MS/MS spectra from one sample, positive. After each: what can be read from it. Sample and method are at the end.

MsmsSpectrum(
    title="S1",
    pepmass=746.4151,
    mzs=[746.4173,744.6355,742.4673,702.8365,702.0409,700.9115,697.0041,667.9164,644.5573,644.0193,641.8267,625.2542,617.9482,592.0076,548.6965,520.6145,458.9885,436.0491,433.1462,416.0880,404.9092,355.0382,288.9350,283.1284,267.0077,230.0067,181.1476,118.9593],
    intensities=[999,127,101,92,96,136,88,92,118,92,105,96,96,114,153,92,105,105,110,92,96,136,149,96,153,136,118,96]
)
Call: Tentative composition C31H65NNaO17+. This ion alone may not settle the call. Elutes at 3.3 min.

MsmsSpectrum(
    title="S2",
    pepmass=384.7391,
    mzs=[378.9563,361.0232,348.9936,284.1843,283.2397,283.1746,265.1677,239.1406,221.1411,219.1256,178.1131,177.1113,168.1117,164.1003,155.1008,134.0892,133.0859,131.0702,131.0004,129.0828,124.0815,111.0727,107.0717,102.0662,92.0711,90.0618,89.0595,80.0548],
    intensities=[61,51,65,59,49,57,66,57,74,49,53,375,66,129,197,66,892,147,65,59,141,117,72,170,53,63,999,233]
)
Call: Small ions: 133.0859 C6H13O3+, 92.0711 C3H10NO2+, 89.0595 C4H9O2+. Elutes at 3.3 min.

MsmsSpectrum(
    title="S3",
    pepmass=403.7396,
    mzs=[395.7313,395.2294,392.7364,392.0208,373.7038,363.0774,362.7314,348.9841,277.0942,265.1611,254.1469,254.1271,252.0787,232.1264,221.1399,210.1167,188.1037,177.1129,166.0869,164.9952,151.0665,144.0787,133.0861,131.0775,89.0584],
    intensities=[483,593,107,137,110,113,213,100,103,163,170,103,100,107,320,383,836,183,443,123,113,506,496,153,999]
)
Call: Small ions: 166.0869 C9H12NO2+, 133.0861 C6H13O3+. Elutes at 3.4 min.

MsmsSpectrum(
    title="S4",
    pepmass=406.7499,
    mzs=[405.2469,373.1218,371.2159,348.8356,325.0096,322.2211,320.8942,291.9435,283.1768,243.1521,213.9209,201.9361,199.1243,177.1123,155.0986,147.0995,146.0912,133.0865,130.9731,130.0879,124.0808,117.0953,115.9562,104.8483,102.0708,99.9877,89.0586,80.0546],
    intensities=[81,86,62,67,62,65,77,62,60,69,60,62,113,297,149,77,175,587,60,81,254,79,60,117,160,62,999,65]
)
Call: Small ions: 146.0912 C5H12N3O2+, 133.0865 C6H13O3+, 89.0586 C4H9O2+. Elutes at 3.4 min.

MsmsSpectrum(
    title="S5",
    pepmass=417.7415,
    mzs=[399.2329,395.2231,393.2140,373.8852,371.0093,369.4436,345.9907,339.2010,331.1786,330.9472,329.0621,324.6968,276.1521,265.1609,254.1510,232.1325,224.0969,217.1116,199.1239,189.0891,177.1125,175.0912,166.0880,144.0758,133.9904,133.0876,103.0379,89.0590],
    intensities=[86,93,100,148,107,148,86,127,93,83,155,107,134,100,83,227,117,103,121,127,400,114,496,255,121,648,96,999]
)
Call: Small ions: 144.0758 C5H10N3O2+, 103.0379 C4H7O3+, 89.0590 C4H9O2+. Elutes at 3.4 min.

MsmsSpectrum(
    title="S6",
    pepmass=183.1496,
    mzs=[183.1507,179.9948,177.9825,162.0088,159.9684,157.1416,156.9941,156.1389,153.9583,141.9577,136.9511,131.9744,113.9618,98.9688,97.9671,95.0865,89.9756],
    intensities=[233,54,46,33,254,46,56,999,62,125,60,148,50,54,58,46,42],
    ion=["precursor","","","","","","","C9H18NO+ (loss of HCN)","","","","","","","","",""]
)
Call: Ion C10H19N2O+, likely [M+H]+ of C10H18N2O; structure open. Elutes at 3.4 min.

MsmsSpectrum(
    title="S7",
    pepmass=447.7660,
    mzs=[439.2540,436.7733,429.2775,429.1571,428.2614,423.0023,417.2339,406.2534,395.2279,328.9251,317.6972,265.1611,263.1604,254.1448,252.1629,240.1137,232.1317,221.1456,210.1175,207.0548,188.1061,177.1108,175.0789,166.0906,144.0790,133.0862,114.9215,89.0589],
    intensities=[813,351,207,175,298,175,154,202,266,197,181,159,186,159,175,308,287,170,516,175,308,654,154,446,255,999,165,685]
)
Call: Small ions: 133.0862 C6H13O3+, 89.0589 C4H9O2+. Elutes at 3.4 min.

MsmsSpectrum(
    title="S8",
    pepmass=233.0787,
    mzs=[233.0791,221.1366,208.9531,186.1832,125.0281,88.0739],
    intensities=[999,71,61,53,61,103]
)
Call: Tentative composition C11H14NaO4+. A better scan would help confirm this. Elutes at 3.5 min.

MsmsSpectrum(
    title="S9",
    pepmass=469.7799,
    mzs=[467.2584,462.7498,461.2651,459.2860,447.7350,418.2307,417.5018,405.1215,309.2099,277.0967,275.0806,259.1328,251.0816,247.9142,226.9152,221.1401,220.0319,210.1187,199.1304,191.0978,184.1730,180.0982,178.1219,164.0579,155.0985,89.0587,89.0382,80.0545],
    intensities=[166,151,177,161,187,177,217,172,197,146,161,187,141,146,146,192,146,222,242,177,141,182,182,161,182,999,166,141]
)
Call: Small ions: 89.0587 C4H9O2+, 89.0382 C7H5+. Elutes at 3.5 min.

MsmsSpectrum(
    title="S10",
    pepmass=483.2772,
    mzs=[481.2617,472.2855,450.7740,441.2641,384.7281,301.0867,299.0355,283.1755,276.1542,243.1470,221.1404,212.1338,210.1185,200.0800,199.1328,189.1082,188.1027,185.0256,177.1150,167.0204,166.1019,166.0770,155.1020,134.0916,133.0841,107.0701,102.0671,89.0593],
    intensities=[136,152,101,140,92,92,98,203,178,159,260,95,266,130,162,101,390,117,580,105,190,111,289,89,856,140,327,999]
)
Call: Losses from the precursor: C2H2O to 441.2641. Small ions: 107.0701 C4H11O3+, 89.0593 C4H9O2+. Elutes at 3.5 min.

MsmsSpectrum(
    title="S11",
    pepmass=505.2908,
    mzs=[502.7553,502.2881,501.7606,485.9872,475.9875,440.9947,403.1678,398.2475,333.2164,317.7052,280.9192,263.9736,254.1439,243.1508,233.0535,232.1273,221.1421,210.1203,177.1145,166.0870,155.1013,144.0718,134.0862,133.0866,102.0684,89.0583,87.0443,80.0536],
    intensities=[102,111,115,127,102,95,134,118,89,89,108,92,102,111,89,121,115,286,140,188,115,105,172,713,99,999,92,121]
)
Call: Small ions: 166.0870 C9H12NO2+, 133.0866 C6H13O3+, 87.0443 C4H7O2+. Elutes at 3.6 min.

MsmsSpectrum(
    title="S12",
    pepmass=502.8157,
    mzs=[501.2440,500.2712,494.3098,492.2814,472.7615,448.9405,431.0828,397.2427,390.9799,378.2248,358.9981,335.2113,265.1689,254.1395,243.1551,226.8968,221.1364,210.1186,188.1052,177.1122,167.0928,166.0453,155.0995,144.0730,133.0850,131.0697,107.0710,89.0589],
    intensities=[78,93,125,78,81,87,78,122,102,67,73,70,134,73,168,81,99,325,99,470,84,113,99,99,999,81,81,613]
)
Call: Small ions: 107.0710 C4H11O3+, 89.0589 C4H9O2+. Elutes at 3.6 min.

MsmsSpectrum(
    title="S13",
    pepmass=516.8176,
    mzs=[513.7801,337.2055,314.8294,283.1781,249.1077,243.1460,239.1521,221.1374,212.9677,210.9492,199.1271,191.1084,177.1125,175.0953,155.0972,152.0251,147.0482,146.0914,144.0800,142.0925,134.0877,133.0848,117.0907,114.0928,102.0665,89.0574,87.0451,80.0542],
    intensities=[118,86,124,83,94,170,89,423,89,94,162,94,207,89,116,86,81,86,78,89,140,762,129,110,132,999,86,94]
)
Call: Small ions: 146.0914 C5H12N3O2+, 144.0800 C10H10N+. Elutes at 3.6 min.

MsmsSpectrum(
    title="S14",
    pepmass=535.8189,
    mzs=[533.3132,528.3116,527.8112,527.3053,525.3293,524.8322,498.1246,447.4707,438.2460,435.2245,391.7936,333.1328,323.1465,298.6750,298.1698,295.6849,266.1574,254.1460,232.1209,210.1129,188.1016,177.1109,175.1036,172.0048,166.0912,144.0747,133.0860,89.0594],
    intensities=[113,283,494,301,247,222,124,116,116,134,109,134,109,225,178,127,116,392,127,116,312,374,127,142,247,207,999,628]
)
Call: Small ions: 133.0860 C6H13O3+, 89.0594 C4H9O2+. Elutes at 3.6 min.

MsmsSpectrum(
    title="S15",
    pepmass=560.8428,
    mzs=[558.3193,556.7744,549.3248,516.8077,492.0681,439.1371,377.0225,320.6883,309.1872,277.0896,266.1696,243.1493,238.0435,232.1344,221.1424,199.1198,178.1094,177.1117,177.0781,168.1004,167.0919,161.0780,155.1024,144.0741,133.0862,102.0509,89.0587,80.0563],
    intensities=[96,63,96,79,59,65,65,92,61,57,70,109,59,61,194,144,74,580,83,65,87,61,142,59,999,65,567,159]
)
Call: Small ions: 133.0862 C6H13O3+, 89.0587 C4H9O2+. Elutes at 3.7 min.

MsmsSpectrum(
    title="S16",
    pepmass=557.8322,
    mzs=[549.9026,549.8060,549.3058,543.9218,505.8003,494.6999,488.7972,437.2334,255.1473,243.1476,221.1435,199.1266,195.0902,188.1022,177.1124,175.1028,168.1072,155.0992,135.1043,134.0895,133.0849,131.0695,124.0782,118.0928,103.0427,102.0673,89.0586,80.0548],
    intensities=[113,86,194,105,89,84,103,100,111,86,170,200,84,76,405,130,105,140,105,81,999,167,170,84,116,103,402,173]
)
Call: Small ions: 89.0586 C4H9O2+. Elutes at 3.7 min.

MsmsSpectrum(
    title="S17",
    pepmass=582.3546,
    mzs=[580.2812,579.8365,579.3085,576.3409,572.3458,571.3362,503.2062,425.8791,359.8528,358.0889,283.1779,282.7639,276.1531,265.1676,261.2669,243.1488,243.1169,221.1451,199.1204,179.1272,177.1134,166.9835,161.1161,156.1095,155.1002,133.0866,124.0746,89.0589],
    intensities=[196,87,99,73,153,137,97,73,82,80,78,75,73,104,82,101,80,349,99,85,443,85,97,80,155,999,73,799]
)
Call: Small ions: 133.0866 C6H13O3+, 89.0589 C4H9O2+. Tentative formulas, best first: C31H53NO7P+ 0.26. Elutes at 3.7 min.

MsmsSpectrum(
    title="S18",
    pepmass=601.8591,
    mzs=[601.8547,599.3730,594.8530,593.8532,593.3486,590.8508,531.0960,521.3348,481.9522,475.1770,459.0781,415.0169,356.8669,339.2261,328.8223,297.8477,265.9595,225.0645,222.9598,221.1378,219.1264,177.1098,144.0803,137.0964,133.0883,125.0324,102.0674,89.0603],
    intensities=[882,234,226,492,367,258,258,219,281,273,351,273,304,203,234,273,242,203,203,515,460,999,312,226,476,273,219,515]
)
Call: Small ions: 144.0803 C10H10N+, 137.0964 C9H13O+, 89.0603 C4H9O2+. Elutes at 3.7 min.

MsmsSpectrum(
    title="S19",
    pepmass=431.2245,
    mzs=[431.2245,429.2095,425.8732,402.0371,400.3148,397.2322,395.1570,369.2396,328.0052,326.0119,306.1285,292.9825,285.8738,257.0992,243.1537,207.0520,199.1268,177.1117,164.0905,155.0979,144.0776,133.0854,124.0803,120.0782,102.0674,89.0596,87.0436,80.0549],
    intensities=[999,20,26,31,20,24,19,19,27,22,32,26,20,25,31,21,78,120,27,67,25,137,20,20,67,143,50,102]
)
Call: Small ions: 89.0596 C4H9O2+, 87.0436 C4H7O2+. Elutes at 3.8 min.

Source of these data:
Organism: Homo sapiens
MS platform: maXis impact HD
Method: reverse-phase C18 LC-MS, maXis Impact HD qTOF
Material: stool (fecal swab)
Extract: 90% ethanol-water
Title: American Gut Phase 1 - Metabolomics
